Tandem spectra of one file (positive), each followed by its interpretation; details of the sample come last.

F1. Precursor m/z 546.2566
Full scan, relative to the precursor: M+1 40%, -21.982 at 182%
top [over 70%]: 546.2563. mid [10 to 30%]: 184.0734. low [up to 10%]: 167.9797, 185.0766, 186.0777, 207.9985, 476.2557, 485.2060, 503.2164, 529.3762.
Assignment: Formula candidates: C29H37N3NaO6+, score 0.18. RT 249 s. Energy setting: 23.

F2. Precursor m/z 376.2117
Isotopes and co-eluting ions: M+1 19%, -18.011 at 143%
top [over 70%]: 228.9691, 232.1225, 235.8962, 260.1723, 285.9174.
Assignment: Best ion formula, uncertain: C21H30NO5+. Another ion of the same compound would help confirm this. Some main peaks are unassigned, so the spectrum may be mixed. RT 245 s. Energy setting: 23.

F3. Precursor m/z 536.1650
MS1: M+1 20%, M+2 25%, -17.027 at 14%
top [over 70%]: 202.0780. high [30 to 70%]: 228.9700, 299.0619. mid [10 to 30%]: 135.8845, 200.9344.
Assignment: Reads as siloxane background ion. A better scan would help confirm this. (p = 0.93). RT 233 s. Energy setting: 23.

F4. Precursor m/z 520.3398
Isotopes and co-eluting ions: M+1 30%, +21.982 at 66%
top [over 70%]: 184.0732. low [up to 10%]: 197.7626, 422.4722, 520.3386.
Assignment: Likely the lipid LPC 18:2 (C26H50NO7P, [M+H]+). (p = 0.77). RT 239 s. Energy setting: 23.
Fragment ions: m/z 184.0732 C5H15NO4P+; m/z 520.3386 precursor

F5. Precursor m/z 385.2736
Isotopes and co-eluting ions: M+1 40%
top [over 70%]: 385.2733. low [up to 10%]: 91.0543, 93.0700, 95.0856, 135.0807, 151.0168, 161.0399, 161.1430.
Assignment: Best ion formula, uncertain: C25H37O3+. Possibly formed in the source. (p = 0.51). RT 238 s. Energy setting: 23.
Fragment ions: m/z 91.0543 C7H7+; m/z 93.0700 C7H9+; m/z 95.0856 C7H11+; m/z 135.0807 C9H11O+; m/z 385.2733 precursor

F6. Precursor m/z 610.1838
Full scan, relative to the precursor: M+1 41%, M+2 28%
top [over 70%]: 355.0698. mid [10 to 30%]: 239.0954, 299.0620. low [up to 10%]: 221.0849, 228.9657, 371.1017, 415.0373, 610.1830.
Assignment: Reads as siloxane background ion. (p = 0.95). RT 241 s. Energy setting: 23.

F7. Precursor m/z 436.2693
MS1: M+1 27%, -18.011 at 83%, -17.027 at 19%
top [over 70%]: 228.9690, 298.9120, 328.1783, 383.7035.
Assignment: Best ion formula, uncertain: C24H38NO6+. A better scan would help confirm this. Some main peaks are unassigned, so the spectrum may be mixed. RT 247 s. Energy setting: 23.

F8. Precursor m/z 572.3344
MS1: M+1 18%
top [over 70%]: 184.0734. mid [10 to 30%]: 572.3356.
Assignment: Best ion formula, uncertain: C29H51NO8P+. A better scan would help confirm this. (p = 0.71). RT 252 s. Energy setting: 23.
Fragment ions: m/z 184.0734 C5H15NO4P+; m/z 572.3356 precursor

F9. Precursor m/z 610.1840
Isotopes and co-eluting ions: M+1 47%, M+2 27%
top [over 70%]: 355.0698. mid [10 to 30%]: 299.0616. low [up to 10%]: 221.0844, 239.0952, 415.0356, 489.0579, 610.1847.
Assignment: Reads as siloxane background ion. (p = 0.95). RT 251 s. Energy setting: 23.

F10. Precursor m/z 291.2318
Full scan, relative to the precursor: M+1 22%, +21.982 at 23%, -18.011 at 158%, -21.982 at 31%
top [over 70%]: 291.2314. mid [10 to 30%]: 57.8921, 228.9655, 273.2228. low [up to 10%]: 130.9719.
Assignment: Best ion formula, uncertain: C19H31O2+. RT 239 s. Energy setting: 23.

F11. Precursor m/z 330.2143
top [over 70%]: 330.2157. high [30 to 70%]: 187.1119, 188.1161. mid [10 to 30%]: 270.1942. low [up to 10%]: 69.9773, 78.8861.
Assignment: Composition C21H29O3+; not identified further. What was isolated is the M+1 isotope of that ion. The spectrum may be mixed. RT 250 s. Energy setting: 23.

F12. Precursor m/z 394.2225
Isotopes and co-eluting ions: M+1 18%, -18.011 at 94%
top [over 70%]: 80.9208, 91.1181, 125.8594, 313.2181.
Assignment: Best ion formula, uncertain: C21H32NO6+. Another ion of the same compound would help confirm this. RT 237 s. Energy setting: 23.

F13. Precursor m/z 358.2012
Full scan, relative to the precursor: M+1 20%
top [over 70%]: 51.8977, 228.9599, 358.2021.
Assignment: Composition C21H28NO4+; not identified further. A better scan would help confirm this. RT 243 s. Energy setting: 23.

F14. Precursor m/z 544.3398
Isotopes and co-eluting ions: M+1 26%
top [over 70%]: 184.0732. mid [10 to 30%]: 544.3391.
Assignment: A weak lead: LPC 20:4, C28H50NO7P, [M+H]+. (p = 0.54). RT 246 s. Energy setting: 23.
Fragment ions: m/z 184.0732 C5H15NO4P+; m/z 544.3391 precursor

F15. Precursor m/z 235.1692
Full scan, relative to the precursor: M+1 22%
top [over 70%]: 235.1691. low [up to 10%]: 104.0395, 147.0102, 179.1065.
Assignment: Best ion formula, uncertain: C15H23O2+. RT 245 s. Energy setting: 23.

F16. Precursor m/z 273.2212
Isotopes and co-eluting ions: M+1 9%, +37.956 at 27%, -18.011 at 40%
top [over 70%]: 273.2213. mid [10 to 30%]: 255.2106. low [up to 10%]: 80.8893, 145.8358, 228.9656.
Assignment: Best ion formula, uncertain: C19H29O+. RT 252 s. Energy setting: 23.

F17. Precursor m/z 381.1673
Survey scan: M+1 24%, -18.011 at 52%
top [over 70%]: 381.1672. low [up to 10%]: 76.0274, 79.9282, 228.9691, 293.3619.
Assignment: Best ion formula, uncertain: C21H26NaO5+. Another ion of the same compound would help confirm this. RT 243 s. Energy setting: 23.

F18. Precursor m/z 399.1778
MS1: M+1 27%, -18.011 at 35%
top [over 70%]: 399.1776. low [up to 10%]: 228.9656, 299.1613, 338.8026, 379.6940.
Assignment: Best ion formula, uncertain: C21H28NaO6+. A better scan would help confirm this. RT 244 s. Energy setting: 23.

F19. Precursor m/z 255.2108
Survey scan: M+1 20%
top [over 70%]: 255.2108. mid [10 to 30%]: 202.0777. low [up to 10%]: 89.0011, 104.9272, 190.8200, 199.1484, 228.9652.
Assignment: Best ion formula, uncertain: C19H27+. Another ion of the same compound would help confirm this. RT 234 s. Energy setting: 23.

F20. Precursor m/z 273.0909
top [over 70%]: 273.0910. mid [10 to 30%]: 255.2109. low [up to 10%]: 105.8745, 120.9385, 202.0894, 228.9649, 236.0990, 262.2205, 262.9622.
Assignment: Best ion formula, uncertain: C19H13O2+. A better scan would help confirm this. The spectrum may be mixed. RT 246 s. Energy setting: 23.

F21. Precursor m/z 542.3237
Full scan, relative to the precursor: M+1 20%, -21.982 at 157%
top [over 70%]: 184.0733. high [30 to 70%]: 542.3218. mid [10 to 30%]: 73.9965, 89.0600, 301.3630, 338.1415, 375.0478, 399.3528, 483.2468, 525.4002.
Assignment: Likely the lipid LPC 20:5 (C28H48NO7P, [M+H]+). RT 244 s. Energy setting: 23.

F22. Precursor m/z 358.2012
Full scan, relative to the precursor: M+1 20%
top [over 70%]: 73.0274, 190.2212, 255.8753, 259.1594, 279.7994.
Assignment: Best ion formula, uncertain: C21H28NO4+. A better scan would help confirm this. RT 254 s. Energy setting: 23.

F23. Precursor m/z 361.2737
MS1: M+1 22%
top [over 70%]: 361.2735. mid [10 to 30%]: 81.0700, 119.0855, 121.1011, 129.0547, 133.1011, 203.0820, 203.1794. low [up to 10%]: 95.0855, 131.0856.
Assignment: Composition C23H37O3+; not identified further. (p = 1.00). RT 238 s. Energy setting: 23.
Fragment ions: m/z 81.0700 C6H9+; m/z 95.0855 C7H11+; m/z 119.0855 C9H11+; m/z 121.1011 C9H13+; m/z 129.0547 C6H9O3+; m/z 131.0856 C10H11+; m/z 133.1011 C10H13+; m/z 203.1794 C15H23+; m/z 361.2735 precursor

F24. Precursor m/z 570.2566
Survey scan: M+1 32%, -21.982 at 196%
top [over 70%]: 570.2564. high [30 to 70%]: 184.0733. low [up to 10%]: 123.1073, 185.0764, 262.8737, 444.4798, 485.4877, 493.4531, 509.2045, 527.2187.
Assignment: Formula candidates: C31H37N3NaO6+, score 0.18. RT 239 s. Energy setting: 23.

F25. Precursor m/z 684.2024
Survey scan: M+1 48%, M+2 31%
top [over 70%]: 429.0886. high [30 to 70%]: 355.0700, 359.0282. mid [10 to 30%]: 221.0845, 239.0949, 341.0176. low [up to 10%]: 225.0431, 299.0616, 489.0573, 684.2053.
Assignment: Reads as siloxane background ion. (p = 0.95). RT 252 s. Energy setting: 23.

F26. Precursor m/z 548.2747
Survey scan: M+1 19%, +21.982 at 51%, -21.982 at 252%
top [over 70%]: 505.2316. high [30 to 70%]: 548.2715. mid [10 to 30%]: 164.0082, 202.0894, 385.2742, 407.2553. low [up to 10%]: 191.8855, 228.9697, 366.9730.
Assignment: A weak lead: LPE 22:6, C27H44NO7P, [M+Na]+. (p = 0.66). RT 238 s. Energy setting: 23.
Fragment ions: m/z 164.0082 C2H8NNaO4P+; m/z 385.2742 C25H37O3+; m/z 407.2553 C25H36NaO3+; m/z 505.2316 C25H39NaO7P+ loss of C2H5N; m/z 548.2715 precursor

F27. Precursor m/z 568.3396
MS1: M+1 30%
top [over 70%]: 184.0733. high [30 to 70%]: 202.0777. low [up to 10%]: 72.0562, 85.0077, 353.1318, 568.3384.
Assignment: A weak lead: LPC 22:6, C30H50NO7P, [M+H]+. (p = 0.63). RT 235 s. Energy setting: 23.
Fragment ions: m/z 184.0733 C5H15NO4P+; m/z 568.3384 precursor

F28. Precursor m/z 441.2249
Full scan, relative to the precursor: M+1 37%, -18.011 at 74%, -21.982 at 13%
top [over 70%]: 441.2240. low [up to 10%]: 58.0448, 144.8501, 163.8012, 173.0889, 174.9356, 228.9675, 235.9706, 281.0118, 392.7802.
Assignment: Best ion formula, uncertain: C24H34NaO6+. Another ion of the same compound would help confirm this. RT 247 s. Energy setting: 23.

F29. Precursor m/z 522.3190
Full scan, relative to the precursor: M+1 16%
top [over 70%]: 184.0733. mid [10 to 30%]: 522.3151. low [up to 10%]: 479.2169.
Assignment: Best ion formula, uncertain: C25H49NO8P+. (p = 0.78). RT 242 s. Energy setting: 23.
Fragment ions: m/z 184.0733 C5H15NO4P+; m/z 522.3151 precursor

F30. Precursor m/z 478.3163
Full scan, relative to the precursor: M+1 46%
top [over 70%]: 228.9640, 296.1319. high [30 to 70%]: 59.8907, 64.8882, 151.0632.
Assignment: Best ion formula, uncertain: C27H44NO6+. A better scan would help confirm this. Some main peaks are unassigned, so the spectrum may be mixed. RT 238 s. Energy setting: 23.

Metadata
Species: Homo sapiens
Acquired on: Thermo Orbitrap Exploris 240
Preparation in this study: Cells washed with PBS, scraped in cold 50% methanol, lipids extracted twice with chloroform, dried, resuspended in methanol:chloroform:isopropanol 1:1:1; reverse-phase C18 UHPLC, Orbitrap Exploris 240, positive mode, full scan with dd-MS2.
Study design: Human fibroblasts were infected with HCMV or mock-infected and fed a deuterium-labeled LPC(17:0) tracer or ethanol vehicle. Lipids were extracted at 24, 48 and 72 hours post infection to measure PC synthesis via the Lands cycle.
Treatment: HCMV infection (TB40/E-GFP)
Strain: HFF-hTERT fibroblasts
Material: cultured fibroblast cells
Time: 48 hours post infection
Dataset: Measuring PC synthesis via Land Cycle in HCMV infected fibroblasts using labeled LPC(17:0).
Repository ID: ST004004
